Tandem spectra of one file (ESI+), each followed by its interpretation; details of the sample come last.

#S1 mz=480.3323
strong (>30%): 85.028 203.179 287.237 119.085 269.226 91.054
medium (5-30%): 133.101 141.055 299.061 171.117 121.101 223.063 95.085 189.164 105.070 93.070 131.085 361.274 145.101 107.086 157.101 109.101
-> Ion C27H46NO6+, likely [M+NH4]+ of C27H42O6; structure open. Confidence 0.87. Eluted at 6.4 min.
Possible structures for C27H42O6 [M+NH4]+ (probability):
- C=C(COCC(O)COC(=O)CCCC=CCC=CCC=CCC=CCCCCC)C(=O)O, p=21%
- other, p=79%
Fragment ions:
- 361.274 C23H37O3+
- 287.237 C20H31O+
- 269.226 C20H29+
- 203.179 C15H23+
- 189.164 C14H21+
- 171.117 C13H15+
- 157.101 C12H13+
- 145.101 C11H13+
- 141.055 C7H9O3+
- 133.101 C10H13+
- 131.085 C10H11+
- 121.101 C9H13+
- 119.085 C9H11+
- 109.101 C8H13+
- 107.086 C8H11+
- 105.070 C8H9+
- 95.085 C7H11+
- 93.070 C7H9+
- 91.054 C7H7+
- 85.028 C4H5O2+

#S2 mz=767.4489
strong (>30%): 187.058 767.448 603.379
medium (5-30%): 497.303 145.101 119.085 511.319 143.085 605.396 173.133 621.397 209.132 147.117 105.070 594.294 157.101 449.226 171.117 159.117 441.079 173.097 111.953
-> Ion C46H64NaO8+, likely [M+Na]+ of C46H64O8; structure open. Likely class: Prenol lipids. Confidence 0.86. Eluted at 6.4 min.
Fragment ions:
- 767.448 C46H64NaO8+ precursor
- 605.396 C40H54NaO3+
- 603.379 C40H52NaO3+
- 209.132 C16H17+
- 187.058 C6H12NaO5+
- 173.133 C13H17+
- 171.117 C13H15+
- 159.117 C12H15+
- 157.101 C12H13+
- 147.117 C11H15+
- 145.101 C11H13+
- 143.085 C11H11+
- 119.085 C9H11+
- 105.070 C8H9+

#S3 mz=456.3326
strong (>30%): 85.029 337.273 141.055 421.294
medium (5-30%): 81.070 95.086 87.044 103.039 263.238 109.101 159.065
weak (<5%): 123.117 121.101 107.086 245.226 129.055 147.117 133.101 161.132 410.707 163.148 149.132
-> Ion formula probably C25H46NO6+. Eluted at 6.7 min.
Fragment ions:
- 421.294 C25H41O5+ (H2O + NH3 lost)
- 337.273 C21H37O3+
- 263.238 C18H31O+
- 245.226 C18H29+
- 159.065 C7H11O4+
- 147.117 C11H15+
- 141.055 C7H9O3+
- 129.055 C6H9O3+
- 123.117 C9H15+
- 121.101 C9H13+
- 109.101 C8H13+
- 107.086 C8H11+
- 103.039 C4H7O3+
- 95.086 C7H11+
- 87.044 C4H7O2+
- 85.029 C4H5O2+
- 81.070 C6H9+

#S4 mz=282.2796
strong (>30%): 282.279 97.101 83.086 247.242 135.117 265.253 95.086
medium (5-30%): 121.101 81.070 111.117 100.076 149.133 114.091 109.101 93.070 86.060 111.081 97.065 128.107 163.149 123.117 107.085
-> A weak lead: FA 18:1 amide, C18H35NO, [M+H]+. Confidence 0.52. Eluted at 6.8 min.
Fragment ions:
- 282.279 C18H36NO+ precursor
- 265.253 C18H33O+ (NH3 lost)
- 247.242 C18H31+ (H2O + NH3 lost)
- 149.133 C11H17+
- 135.117 C10H15+
- 128.107 C7H14NO+
- 123.117 C9H15+
- 121.101 C9H13+
- 114.091 C6H12NO+
- 111.117 C8H15+
- 111.081 C7H11O+
- 109.101 C8H13+
- 107.085 C8H11+
- 100.076 C5H10NO+
- 97.101 C7H13+
- 97.065 C6H9O+
- 95.086 C7H11+
- 93.070 C7H9+
- 86.060 C4H8NO+
- 83.086 C6H11+
- 81.070 C6H9+

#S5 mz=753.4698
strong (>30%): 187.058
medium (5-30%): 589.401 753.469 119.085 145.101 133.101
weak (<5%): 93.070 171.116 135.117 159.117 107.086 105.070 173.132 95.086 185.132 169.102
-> Ion C46H66NaO7+, likely [M+Na]+ of C46H66O7; structure open. Likely class: Prenol lipids. Confidence 0.72. Eluted at 6.9 min.
Possible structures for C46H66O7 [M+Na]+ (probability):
- Myxoxanthophyll, CC(C=CC=C(C)C=CC=C(C)C=CC(OC1OC(C)C(O)C(O)C1O)C(C)(C)O)=CC=CC=C(C)C=CC=C(C)C=CC1=C(C)CC(O)CC1(C)C, p=16%
- other, p=84%
Fragment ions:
- 753.469 C46H66NaO7+ precursor
- 589.401 C40H54NaO2+
- 187.058 C6H12NaO5+
- 171.116 C13H15+
- 159.117 C12H15+
- 145.101 C11H13+
- 135.117 C10H15+
- 133.101 C10H13+
- 119.085 C9H11+
- 93.070 C7H9+

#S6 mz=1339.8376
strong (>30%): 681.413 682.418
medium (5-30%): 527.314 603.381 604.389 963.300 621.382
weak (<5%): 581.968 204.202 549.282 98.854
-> Ion formula C84H116NaO12+; adduct and structure open. Some main peaks are unassigned, so the spectrum may be mixed. Eluted at 7.0 min.

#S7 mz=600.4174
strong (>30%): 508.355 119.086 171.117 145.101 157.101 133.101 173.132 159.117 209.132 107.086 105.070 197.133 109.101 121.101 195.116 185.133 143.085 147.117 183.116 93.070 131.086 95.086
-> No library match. Candidate ion formulas, none certain: C36H59NO4P+ (score 0.25, explains 100%). Fragments with one fitting formula: 173.132 C13H17+, 171.117 C13H15+, 159.117 C12H15+, 157.101 C12H13+, 147.117 C11H15+, 145.101 C11H13+, 143.085 C11H11+, 133.101 C10H13+, 131.086 C10H11+, 121.101 C9H13+, 119.086 C9H11+, 109.101 C8H13+, 107.086 C8H11+, 105.070 C8H9+, 95.086 C7H11+, 93.070 C7H9+. Eluted at 7.0 min.

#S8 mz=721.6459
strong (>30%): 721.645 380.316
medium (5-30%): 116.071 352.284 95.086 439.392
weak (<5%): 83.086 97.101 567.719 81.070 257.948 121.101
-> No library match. Candidate ion formulas, none certain: C44H85N2O5+ (score 0.76, explains 81%). Under C44H85N2O5+: main product ions: 380.316 C23H42NO3+, 352.284 C21H38NO3+, 121.101 C9H13+, 116.071 C5H10NO2+, 97.101 C7H13+, 95.086 C7H11+, 83.086 C6H11+, 81.070 C6H9+. Eluted at 7.5 min.

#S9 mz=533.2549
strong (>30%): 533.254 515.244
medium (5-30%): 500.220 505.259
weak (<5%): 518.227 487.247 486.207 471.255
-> Ion C33H33N4O3+, likely [M+H]+ of C33H32N4O3; structure open. Likely class: Tetrapyrroles and derivatives. Confidence 0.81. Eluted at 7.6 min.
Fragment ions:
- 533.254 C33H33N4O3+ precursor
- 515.244 C33H31N4O2+ (H2O lost)
- 505.259 C32H33N4O2+ (CO lost)
- 500.220 C32H28N4O2+•
- 487.247 C32H31N4O+ (CH2O2 lost)

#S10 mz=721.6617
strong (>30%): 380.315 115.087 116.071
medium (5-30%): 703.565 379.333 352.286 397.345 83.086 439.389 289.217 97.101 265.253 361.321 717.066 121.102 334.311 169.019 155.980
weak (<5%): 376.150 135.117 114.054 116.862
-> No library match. Formula: undetermined. Fragments with one fitting formula: 121.102 C9H13+, 116.071 C5H10NO2+, 115.087 C5H11N2O+, 97.101 C7H13+, 83.086 C6H11+. Eluted at 7.9 min.

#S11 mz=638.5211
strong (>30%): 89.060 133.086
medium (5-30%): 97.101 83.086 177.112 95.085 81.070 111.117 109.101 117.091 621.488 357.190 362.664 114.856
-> [M+NH4]+ of C34H68O9; a weak lead is CCCCCCCCC=CCCCCCCCCOCCOCCOCCOCCOCCOCCOCCOCCO or something close to it. Likely class: Organooxygen compounds. Confidence 0.51. Eluted at 8.2 min.
Possible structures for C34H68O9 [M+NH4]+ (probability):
- CCCCCCCCC=CCCCCCCCCOCCOCCOCCOCCOCCOCCOCCOCCO, p=51%
- CCCCCCCCC=CCCCCCCCCC(O)COCCOCCOCCOCCOCCOCCOCCO, p=6%
- other, p=43%
Fragment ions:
- 117.091 C6H13O2+
- 111.117 C8H15+
- 109.101 C8H13+
- 97.101 C7H13+
- 95.085 C7H11+
- 83.086 C6H11+
- 81.070 C6H9+

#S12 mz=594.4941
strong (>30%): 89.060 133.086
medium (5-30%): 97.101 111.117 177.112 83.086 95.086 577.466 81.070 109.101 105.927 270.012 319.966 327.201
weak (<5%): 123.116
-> [M+NH4]+ of C32H64O8; a weak lead is CCCCCCCCC=CCCCCCCCCOCCOCCOCCOCCOCCOCCOCCO or something close to it. Likely class: Organooxygen compounds. Confidence 0.56. Eluted at 8.2 min.
Possible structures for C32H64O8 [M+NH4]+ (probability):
- CCCCCCCCC=CCCCCCCCCOCCOCCOCCOCCOCCOCCOCCO, p=56%
- other, p=44%
Fragment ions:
- 577.466 C32H65O8+ (NH3 lost)
- 327.201 C14H31O8+
- 123.116 C9H15+
- 111.117 C8H15+
- 109.101 C8H13+
- 97.101 C7H13+
- 95.086 C7H11+
- 83.086 C6H11+
- 81.070 C6H9+

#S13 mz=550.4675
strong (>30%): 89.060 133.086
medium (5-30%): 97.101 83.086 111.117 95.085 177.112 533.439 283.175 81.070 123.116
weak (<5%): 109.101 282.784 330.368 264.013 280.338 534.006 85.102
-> [M+NH4]+ of C30H60O7; a weak lead is CCCCCCCCC=CCCCCCCCCOCCOCCOCCOCCOCCOCCO or something close to it. Likely class: Organooxygen compounds. Confidence 0.57. Eluted at 8.3 min.
Possible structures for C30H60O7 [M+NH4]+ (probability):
- CCCCCCCCC=CCCCCCCCCOCCOCCOCCOCCOCCOCCO, p=57%
- other, p=43%
Fragment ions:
- 533.439 C30H61O7+ (NH3 lost)
- 283.175 C12H27O7+
- 123.116 C9H15+
- 111.117 C8H15+
- 109.101 C8H13+
- 97.101 C7H13+
- 95.085 C7H11+
- 83.086 C6H11+
- 81.070 C6H9+

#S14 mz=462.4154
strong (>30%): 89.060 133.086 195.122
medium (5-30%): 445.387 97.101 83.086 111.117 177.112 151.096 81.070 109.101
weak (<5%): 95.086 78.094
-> [M+NH4]+ of C26H52O5; a weak lead is 2-[2-[2-(2-octadec-9-enoxyethoxy)ethoxy]ethoxy]ethanol, CCCCCCCCC=CCCCCCCCCOCCOCCOCCOCCO or something close to it. Likely class: Organooxygen compounds. Confidence 0.63. Eluted at 8.4 min.
Possible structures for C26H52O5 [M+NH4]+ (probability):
- 2-[2-[2-(2-octadec-9-enoxyethoxy)ethoxy]ethoxy]ethanol, CCCCCCCCC=CCCCCCCCCOCCOCCOCCOCCO, p=63%
- other, p=37%
Fragment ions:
- 195.122 C8H19O5+
- 151.096 C6H15O4+
- 111.117 C8H15+
- 109.101 C8H13+
- 97.101 C7H13+
- 95.086 C7H11+
- 83.086 C6H11+
- 81.070 C6H9+

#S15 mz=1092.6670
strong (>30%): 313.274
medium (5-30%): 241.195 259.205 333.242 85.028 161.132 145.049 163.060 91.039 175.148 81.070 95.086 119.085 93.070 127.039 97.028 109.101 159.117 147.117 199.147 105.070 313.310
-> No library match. Formula: undetermined. Fragments with one fitting formula: 161.132 C12H17+, 159.117 C12H15+, 147.117 C11H15+, 127.039 C6H7O3+, 119.085 C9H11+, 109.101 C8H13+, 105.070 C8H9+, 97.028 C5H5O2+, 95.086 C7H11+, 93.070 C7H9+, 91.039 C3H7O3+, 85.028 C4H5O2+, 81.070 C6H9+. Eluted at 8.5 min.

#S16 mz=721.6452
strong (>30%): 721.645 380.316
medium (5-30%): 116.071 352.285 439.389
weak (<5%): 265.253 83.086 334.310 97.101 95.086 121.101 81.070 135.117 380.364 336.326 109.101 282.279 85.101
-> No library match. Candidate ion formulas, none certain: C44H85N2O5+ (score 0.57, explains 97%). Under C44H85N2O5+: fragment formulas: 439.389 C26H51N2O3+, 380.316 C23H42NO3+, 352.285 C21H38NO3+, 334.310 C22H40NO+, 265.253 C18H33O+, 135.117 C10H15+, 121.101 C9H13+, 116.071 C5H10NO2+, 97.101 C7H13+, 95.086 C7H11+, 83.086 C6H11+, 81.070 C6H9+. Eluted at 8.5 min.

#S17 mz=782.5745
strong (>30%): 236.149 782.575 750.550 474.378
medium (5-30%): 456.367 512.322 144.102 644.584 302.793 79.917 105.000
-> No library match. Formula: undetermined. Mass differences fit CH4O to 750.550. Fragments with one fitting formula: 144.102 C7H14NO2+. Eluted at 8.6 min.

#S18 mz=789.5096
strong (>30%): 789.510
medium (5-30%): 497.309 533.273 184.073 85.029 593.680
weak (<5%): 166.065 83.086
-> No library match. Formula: undetermined. Fragments with one fitting formula: 85.029 C4H5O2+, 83.086 C6H11+. Eluted at 8.7 min.

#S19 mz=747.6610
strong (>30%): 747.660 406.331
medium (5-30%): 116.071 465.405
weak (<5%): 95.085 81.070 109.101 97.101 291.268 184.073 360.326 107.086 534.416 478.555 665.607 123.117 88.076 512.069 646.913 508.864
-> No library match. Candidate ion formulas, none certain: C46H87N2O5+ (score 0.43, explains 84%). Fragments with one fitting formula: 116.071 C5H10NO2+, 109.101 C8H13+, 97.101 C7H13+, 95.085 C7H11+, 81.070 C6H9+. Eluted at 8.8 min.

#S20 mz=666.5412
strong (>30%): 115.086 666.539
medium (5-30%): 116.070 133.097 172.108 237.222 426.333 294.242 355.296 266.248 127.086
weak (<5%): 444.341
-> Ion formula probably C38H72N3O6+. Confidence 0.61. Eluted at 8.9 min.
Fragment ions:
- 666.539 C38H72N3O6+ precursor
- 426.333 C23H44N3O4+
- 355.296 C20H39N2O3+
- 294.242 C18H32NO2+
- 266.248 C17H32NO+
- 237.222 C16H29O+
- 172.108 C7H14N3O2+
- 133.097 C5H13N2O2+
- 127.086 C6H11N2O+
- 116.070 C5H10NO2+
- 115.086 C5H11N2O+

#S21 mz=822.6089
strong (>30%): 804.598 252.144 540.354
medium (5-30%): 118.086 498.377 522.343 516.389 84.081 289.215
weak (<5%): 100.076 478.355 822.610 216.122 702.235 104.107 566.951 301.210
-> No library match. Formula: undetermined. Mass differences fit H2O to 804.598. Fragments with one fitting formula: 118.086 C5H12NO2+, 84.081 C5H10N+. Eluted at 8.9 min.

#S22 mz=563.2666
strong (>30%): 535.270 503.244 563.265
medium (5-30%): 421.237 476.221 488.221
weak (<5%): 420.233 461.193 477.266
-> Ion formula probably C34H35N4O4+. Likely class: Tetrapyrroles and derivatives. Confidence 0.82. Eluted at 8.9 min.
Possible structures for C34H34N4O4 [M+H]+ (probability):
- C=CC1=C(C)c2cc3[nH]c(cc4nc(cc5[nH]c(cc1n2)c(C)c5CCC(=O)O)C(CCOC=O)=C4C)c(C)c3C=C, p=20%
- other, p=80%
Fragment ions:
- 563.265 C34H35N4O4+ precursor
- 535.270 C33H35N4O3+ (CO lost)
- 503.244 C32H31N4O2+ (C2H4O2 lost)
- 488.221 C33H30NO3+ (CH5N3O lost)
- 476.221 C32H30NO3+ (C2H5N3O lost)
- 420.233 C30H30NO+

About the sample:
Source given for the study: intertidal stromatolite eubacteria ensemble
Mass spectrometer: Q Exactive
Study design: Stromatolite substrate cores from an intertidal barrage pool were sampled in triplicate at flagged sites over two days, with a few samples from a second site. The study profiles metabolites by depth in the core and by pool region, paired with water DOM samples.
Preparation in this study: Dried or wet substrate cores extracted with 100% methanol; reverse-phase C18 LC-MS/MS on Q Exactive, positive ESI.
Setting: Lower of pool
Core depth: top
Time: day 1
Material: stromatolite substrate core
Extract: methanol (100%)
Method: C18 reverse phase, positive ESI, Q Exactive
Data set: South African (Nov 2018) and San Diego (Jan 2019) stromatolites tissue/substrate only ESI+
